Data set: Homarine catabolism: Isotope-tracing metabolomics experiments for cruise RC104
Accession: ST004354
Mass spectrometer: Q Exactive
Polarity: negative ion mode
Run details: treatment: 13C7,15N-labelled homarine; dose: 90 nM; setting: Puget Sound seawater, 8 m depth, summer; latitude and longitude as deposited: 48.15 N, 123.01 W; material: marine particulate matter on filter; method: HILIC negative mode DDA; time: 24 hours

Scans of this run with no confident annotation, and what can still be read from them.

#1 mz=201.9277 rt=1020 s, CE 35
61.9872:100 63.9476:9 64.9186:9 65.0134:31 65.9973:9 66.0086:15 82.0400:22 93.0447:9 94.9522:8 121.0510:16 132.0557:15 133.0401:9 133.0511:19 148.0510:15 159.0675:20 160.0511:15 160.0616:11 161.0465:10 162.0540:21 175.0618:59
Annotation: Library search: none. No confident formula. The spectrum may be mixed.

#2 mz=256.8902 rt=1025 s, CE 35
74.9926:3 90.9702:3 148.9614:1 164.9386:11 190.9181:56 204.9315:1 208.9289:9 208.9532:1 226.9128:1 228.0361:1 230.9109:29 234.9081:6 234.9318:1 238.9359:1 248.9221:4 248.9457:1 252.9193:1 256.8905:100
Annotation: Reads as inorganic or metal-containing ion. Confidence 0.80.

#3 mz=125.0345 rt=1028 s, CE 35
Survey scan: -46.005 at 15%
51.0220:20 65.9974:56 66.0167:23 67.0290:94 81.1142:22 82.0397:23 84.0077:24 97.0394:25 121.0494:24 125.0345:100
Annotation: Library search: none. No confident formula. Mass differences fit CO to 97.0394. Low-mass fragments fit 97.0394 C4H5N2O-, 84.0077 C3H2NO2-, 67.0290 C3H3N2-.

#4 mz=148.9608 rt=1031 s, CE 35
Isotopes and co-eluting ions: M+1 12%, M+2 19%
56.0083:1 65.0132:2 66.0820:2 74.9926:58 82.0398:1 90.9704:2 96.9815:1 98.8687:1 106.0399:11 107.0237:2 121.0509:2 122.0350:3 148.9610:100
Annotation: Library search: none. No confident formula.

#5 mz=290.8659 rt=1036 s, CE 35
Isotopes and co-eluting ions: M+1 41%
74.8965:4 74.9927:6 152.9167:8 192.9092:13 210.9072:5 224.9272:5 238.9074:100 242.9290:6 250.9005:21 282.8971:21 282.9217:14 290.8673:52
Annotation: Reads as inorganic or metal-containing ion. Confidence 0.80.

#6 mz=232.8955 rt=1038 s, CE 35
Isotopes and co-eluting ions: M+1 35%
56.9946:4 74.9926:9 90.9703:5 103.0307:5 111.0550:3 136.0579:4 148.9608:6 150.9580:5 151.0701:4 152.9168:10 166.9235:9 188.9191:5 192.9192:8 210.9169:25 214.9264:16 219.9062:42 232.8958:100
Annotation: Reads as inorganic or metal-containing ion. Confidence 0.80.

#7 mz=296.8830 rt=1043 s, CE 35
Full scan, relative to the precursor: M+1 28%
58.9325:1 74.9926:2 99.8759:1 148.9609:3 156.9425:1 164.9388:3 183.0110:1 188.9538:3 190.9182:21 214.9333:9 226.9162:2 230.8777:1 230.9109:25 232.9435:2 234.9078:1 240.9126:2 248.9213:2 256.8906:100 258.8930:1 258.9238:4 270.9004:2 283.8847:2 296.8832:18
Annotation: Reads as inorganic or metal-containing ion. Confidence 0.80.

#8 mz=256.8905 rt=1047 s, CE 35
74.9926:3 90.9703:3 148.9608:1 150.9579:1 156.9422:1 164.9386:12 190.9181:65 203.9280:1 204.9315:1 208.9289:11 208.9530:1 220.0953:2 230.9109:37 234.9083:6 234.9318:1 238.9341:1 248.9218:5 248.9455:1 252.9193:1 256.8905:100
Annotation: Reads as inorganic or metal-containing ion. Confidence 0.80.
